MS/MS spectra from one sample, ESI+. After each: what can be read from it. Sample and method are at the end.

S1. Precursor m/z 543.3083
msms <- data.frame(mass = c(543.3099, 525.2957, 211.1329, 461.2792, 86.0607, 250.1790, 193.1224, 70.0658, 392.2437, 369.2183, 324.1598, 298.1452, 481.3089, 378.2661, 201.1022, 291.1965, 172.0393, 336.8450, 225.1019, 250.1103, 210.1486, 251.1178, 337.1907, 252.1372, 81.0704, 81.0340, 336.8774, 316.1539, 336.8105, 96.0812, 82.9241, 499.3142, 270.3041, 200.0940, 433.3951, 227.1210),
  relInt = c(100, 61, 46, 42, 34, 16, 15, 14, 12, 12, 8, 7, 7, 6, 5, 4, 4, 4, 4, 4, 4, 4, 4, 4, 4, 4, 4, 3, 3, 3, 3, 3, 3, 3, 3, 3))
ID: Fragments with one fitting formula: 96.0812 C6H10N+, 86.0607 C4H8NO+, 81.0704 C6H9+, 81.0340 C5H5O+, 70.0658 C4H8N+. Formula candidates: C30H43N2O7+ (score 0.36, explains 97%). Retention time: 333 s.

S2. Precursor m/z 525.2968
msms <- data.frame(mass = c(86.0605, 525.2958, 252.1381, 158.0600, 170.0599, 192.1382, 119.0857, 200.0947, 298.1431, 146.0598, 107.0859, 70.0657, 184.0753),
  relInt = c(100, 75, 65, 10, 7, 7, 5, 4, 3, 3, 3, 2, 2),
  annotation = c("C4H8NO+", "C30H41N2O6+ (precursor)", "C17H18NO+", "C10H8NO+", "C11H8NO+", "C12H18NO+", "C9H11+", NA, NA, NA, NA, NA, NA))
ID: Tentative composition C30H41N2O6+. Estimated probability 0.56. Retention time: 343 s.

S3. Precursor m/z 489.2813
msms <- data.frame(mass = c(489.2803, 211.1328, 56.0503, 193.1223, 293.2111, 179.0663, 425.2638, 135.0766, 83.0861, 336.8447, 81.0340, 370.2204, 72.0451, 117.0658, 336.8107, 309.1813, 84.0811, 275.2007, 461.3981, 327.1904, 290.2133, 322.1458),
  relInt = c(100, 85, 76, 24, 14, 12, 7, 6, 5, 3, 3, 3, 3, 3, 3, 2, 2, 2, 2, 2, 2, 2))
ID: Fragments with one fitting formula: 83.0861 C6H11+, 56.0503 C3H6N+. Formula candidates: C23H41N2O9+ (score 0.20, explains 91%). Retention time: 346 s.

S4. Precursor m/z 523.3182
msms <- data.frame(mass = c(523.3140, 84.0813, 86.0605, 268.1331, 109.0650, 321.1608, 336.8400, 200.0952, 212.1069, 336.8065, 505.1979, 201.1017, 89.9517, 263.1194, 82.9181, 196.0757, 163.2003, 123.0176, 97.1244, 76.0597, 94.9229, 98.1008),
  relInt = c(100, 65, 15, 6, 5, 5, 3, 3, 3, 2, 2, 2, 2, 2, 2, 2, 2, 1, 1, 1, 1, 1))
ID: Fragments with one fitting formula: 109.0650 C7H9O+, 86.0605 C4H8NO+, 84.0813 C5H10N+. Retention time: 337 s.

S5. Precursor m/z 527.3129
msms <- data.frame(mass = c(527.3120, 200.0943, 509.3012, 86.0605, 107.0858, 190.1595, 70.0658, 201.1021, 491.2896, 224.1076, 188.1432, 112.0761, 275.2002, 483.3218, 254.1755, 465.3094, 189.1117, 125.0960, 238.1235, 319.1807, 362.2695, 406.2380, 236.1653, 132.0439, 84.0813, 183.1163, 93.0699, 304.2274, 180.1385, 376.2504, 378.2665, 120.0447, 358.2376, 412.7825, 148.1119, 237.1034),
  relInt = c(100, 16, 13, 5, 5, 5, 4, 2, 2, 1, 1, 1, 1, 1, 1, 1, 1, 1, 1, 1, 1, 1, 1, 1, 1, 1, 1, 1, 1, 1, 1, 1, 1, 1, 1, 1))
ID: Precursor loses H2O to 509.3012. Formula candidates: C30H43N2O6+ (score 0.52, explains 100%). Under C30H43N2O6+: fragment formulas: 509.3012 C30H41N2O5+, 491.2896 C30H39N2O4+, 483.3218 C29H43N2O4+, 406.2380 C26H32NO3+, 376.2504 C22H34NO4+, 362.2695 C22H36NO3+, 358.2376 C22H32NO3+, 319.1807 C21H23N2O+, 304.2274 C19H30NO2+, 275.2002 C18H27O2+, 254.1755 C14H24NO3+, 238.1235 C16H16NO+, 237.1034 C15H13N2O+, 236.1653 C14H22NO2+, 224.1076 C15H14NO+, 201.1021 C12H13N2O+, 190.1595 C13H20N+, 189.1117 C9H17O4+, 188.1432 C13H18N+, 183.1163 C14H15+, 180.1385 C11H18NO+, 148.1119 C10H14N+, 132.0439 C8H6NO+, 125.0960 C8H13O+, 120.0447 C7H6NO+, 112.0761 C6H10NO+, 107.0858 C8H11+, 93.0699 C7H9+, 86.0605 C4H8NO+, 84.0813 C5H10N+, 70.0658 C4H8N+. Retention time: 319 s.

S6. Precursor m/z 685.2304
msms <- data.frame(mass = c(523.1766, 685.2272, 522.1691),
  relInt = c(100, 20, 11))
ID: Precursor loses C6H10O5 to 523.1766. Formula candidates: C38H37O12+ (score 0.10, explains 68%). Retention time: 347 s.

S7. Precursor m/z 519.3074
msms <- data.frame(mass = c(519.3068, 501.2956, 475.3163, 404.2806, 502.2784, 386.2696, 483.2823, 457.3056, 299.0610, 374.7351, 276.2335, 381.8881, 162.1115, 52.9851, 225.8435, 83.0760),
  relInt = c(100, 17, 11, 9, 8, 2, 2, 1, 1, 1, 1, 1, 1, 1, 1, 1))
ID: Precursor loses H2O to 501.2956, CO2 to 475.3163. Formula candidates: C28H43N2O7+ (score 0.86, explains 70%). Under C28H43N2O7+: fragments: 502.2784 C28H40NO7+, 501.2956 C28H41N2O6+, 475.3163 C27H43N2O5+, 457.3056 C27H41N2O4+, 404.2806 C24H38NO4+, 386.2696 C24H36NO3+, 276.2335 C18H30NO+. Retention time: 347 s.

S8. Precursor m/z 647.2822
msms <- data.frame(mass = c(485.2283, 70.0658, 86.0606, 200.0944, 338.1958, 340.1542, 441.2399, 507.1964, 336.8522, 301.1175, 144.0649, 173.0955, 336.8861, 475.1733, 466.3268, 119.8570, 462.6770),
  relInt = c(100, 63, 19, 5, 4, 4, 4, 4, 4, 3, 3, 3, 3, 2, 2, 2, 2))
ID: Precursor loses C6H10O5 to 485.2283. Fragments with one fitting formula: 86.0606 C4H8NO+, 70.0658 C4H8N+. Formula candidates: C32H43N2O12+ (score 0.09, explains 76%). Retention time: 345 s.

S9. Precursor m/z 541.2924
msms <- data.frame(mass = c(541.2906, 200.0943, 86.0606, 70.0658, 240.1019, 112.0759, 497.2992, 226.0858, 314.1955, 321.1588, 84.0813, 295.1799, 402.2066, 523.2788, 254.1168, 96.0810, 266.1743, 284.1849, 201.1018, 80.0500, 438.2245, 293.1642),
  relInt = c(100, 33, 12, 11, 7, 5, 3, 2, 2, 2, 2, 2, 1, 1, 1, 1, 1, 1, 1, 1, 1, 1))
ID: Fragments with one fitting formula: 112.0759 C6H10NO+, 86.0606 C4H8NO+, 84.0813 C5H10N+, 70.0658 C4H8N+. Formula candidates: C30H41N2O7+ (score 0.23, explains 94%). Retention time: 335 s.

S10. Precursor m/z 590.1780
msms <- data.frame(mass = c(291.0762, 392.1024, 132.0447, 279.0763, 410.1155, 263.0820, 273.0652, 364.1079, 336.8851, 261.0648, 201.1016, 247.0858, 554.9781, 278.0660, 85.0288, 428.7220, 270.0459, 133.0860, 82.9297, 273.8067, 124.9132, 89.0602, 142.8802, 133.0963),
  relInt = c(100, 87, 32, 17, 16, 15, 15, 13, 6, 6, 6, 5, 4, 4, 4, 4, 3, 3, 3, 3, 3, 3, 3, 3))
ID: Tentative composition C26H31NNaO13+. What was isolated is the M+2 isotope of that ion. Retention time: 349 s.

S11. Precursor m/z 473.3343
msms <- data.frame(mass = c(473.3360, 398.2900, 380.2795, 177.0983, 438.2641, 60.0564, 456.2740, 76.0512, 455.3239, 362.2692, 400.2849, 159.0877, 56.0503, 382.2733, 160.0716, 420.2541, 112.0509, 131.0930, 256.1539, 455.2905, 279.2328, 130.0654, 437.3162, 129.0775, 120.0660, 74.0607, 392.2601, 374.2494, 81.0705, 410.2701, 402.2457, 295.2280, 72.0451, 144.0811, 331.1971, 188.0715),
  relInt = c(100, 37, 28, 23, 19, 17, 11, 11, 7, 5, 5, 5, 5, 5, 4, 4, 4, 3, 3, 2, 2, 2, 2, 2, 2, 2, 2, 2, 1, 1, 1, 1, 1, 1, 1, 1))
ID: Precursor loses H2O to 455.3239. Fragments with one fitting formula: 130.0654 C9H8N+, 120.0660 C4H10NO3+, 56.0503 C3H6N+. Formula candidates: C23H45N4O6+ (score 0.11, explains 80%). Retention time: 363 s.

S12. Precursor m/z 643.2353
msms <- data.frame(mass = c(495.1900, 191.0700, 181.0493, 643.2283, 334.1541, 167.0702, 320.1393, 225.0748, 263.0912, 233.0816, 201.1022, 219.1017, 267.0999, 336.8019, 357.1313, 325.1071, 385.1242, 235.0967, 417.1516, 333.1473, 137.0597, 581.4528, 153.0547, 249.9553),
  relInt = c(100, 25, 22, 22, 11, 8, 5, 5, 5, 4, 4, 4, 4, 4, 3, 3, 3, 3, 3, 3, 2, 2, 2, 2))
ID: Tentative composition C33H39O13+. This scan alone may not settle the call. Retention time: 317 s.

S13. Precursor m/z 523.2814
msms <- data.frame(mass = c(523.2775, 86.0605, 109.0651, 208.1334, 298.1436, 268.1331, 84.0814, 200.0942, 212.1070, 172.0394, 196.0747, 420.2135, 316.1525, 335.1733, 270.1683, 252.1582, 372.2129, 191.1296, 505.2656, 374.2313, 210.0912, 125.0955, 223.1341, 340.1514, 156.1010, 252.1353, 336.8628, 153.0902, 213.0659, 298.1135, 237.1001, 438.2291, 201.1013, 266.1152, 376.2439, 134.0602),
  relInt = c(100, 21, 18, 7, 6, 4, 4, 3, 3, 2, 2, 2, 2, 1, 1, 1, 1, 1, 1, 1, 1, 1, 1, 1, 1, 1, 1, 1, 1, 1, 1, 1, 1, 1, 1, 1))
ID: Fragments with one fitting formula: 109.0651 C7H9O+, 86.0605 C4H8NO+, 84.0814 C5H10N+. Retention time: 343 s.

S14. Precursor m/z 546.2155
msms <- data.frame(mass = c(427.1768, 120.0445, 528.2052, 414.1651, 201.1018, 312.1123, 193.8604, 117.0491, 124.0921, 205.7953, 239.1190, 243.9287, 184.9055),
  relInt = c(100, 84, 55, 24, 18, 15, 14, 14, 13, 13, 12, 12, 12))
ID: Precursor loses H2O to 528.2052. Retention time: 330 s.

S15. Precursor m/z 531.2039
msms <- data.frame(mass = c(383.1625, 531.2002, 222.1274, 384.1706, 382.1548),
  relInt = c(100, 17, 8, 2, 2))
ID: Tentative composition C22H36NaO13+. This scan alone may not settle the call. Some main peaks are unassigned, so the spectrum may be mixed. Retention time: 329 s.

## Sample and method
Organism: Indigofera tinctoria
Instrument: Orbitrap Fusion
Setting: botanical garden, adult live plants
Dataset: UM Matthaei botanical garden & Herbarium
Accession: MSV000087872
